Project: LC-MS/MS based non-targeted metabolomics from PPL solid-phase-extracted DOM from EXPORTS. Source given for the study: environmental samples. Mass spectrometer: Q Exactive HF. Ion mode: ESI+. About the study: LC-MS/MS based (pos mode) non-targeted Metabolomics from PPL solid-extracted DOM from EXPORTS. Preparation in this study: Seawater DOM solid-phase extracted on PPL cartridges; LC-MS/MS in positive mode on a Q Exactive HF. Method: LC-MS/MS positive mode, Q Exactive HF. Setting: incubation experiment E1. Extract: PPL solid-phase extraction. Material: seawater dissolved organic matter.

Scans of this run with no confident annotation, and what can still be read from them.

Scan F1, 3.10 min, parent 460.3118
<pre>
mz=74.0971; rel=0.07
mz=87.0446; rel=0.05; ann=C4H7O2+
mz=89.0602; rel=1.00; ann=C4H9O2+
mz=133.0861; rel=0.58; ann=C6H13O3+
mz=177.1123; rel=0.14; ann=C8H17O4+
</pre>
Tentative composition C20H46NO10+.
Ranked candidates for C20H42O10 [M+NH4]+: 10% CC(C)(C)OOCCOCCOCCOCCOCCOCCOCCOCCO (in silico) | 4% PEG-10EO, CCOCCOCCOCCOCCOCCOCCOCCOCCOCCO | 86% something else

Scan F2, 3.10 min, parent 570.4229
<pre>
mz=74.0971; rel=0.13; ann=C4H12N+
mz=96.0813; rel=0.20; ann=C6H10N+
mz=100.0761; rel=0.14; ann=C5H10NO+
mz=114.0917; rel=0.75; ann=C6H12NO+
mz=209.1650; rel=0.22; ann=C12H21N2O+
mz=214.1438; rel=0.20; ann=C11H20NO3+
mz=227.1755; rel=0.23; ann=C12H23N2O2+
mz=231.1705; rel=0.10; ann=C11H23N2O3+
mz=244.2025; rel=0.09; ann=C12H26N3O2+
mz=322.2496; rel=0.16; ann=C18H32N3O2+
mz=344.2554; rel=0.14; ann=C17H34N3O4+
mz=457.3388; rel=0.19; ann=C23H45N4O5+
mz=552.4121; rel=0.11
mz=570.4225; rel=1.00; ann=C29H56N5O6+ (precursor)
</pre>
Likely formula C29H55N5O6 ([M+H]+, ion C29H56N5O6+).

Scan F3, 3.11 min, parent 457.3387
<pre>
mz=86.0606; rel=0.14; ann=C4H8NO+
mz=96.0812; rel=0.11; ann=C6H10N+
mz=112.0761; rel=0.21; ann=C6H10NO+
mz=114.0917; rel=1.00; ann=C6H12NO+
mz=131.1180; rel=0.30; ann=C6H15N2O+
mz=132.1021; rel=0.30; ann=C6H14NO2+
mz=200.1281; rel=0.28; ann=C10H18NO3+
mz=208.1334; rel=0.17; ann=C12H18NO2+
mz=225.1599; rel=0.30; ann=C12H21N2O2+
mz=226.1439; rel=0.16; ann=C12H20NO3+
mz=243.1705; rel=0.40; ann=C12H23N2O3+
mz=295.2018; rel=0.15; ann=C16H27N2O3+
mz=313.2120; rel=0.27
mz=356.2544; rel=0.15
</pre>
Likely formula C23H44N4O5 ([M+H]+, ion C23H45N4O5+). This scan alone may not settle the call.
Ranked candidates for C23H44N4O5 [M+H]+: 13% COC(=O)CCC(=O)NCCCCCCNC(=O)CCCCC(=O)NCCCCCCN (in silico) | 87% something else

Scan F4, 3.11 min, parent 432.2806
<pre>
mz=87.0447; rel=0.05; ann=C4H7O2+
mz=89.0603; rel=1.00; ann=C4H9O2+ (*CCOCCO)
mz=133.0861; rel=0.46; ann=C6H13O3+ (*CCOCCOCCO)
mz=177.1122; rel=0.10; ann=C8H17O4+ (*CCOCCOCCOCCO)
</pre>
[M+NH4]+ of C18H38O10, probably Nonaethylene glycol, OCCOCCOCCOCCOCCOCCOCCOCCOCCO.
Ranked candidates for C18H38O10 [M+NH4]+: 87% Nonaethylene glycol, OCCOCCOCCOCCOCCOCCOCCOCCOCCO | 13% something else

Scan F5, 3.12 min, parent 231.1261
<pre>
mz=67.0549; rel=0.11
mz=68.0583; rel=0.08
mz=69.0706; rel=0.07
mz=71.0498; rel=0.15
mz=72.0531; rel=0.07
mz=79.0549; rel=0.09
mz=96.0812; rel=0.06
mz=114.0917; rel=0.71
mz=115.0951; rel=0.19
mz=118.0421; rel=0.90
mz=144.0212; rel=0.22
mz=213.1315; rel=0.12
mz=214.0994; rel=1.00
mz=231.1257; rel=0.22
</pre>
Mass differences fit NH3 to 214.0994. By mass alone: 114.0917 C6H12NO+, 96.0812 C6H10N+, 79.0549 C6H7+, 71.0498 C4H7O+, 69.0706 C5H9+, 67.0549 C5H7+. Tentative formulas, best first: C11H20ClN2O+ 0.12.

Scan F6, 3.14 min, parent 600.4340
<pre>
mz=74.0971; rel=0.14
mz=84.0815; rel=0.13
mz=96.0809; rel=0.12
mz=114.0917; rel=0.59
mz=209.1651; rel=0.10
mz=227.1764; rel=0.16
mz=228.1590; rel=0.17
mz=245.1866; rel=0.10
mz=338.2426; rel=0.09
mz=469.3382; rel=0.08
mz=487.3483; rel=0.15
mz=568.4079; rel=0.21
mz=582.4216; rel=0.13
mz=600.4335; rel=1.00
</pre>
By mass alone: 114.0917 C6H12NO+, 96.0809 C6H10N+, 84.0815 C5H10N+, 74.0971 C4H12N+. Possible markers: 84.0815 (lysine or pipecolate immonium).

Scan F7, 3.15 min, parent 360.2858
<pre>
mz=74.0971; rel=0.20; ann=C4H12N+
mz=114.0917; rel=1.00; ann=C6H12NO+
mz=132.1020; rel=0.05; ann=C6H14NO2+
mz=156.1024; rel=0.09; ann=C8H14NO2+
mz=228.1594; rel=0.06; ann=C12H22NO3+
mz=269.1861; rel=0.06
mz=287.1968; rel=0.16; ann=C14H27N2O4+ (C4H11N lost)
mz=342.1720; rel=0.05
</pre>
Likely formula C18H34N2O4 ([M+NH4]+, ion C18H38N3O4+).

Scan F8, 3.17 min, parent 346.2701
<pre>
mz=74.0970; rel=0.32; ann=C4H12N+
mz=96.0812; rel=0.05; ann=C6H10N+
mz=111.0444; rel=0.07; ann=C6H7O2+
mz=114.0916; rel=1.00; ann=C6H12NO+
mz=115.0757; rel=0.04; ann=C6H11O2+
mz=131.1181; rel=0.05; ann=C6H15N2O+
mz=224.1283; rel=0.07
mz=241.1547; rel=0.25
mz=273.1809; rel=0.20; ann=C13H25N2O4+ (C4H11N lost)
</pre>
Tentative composition C17H36N3O4+. Another ion of the same compound would help confirm this.
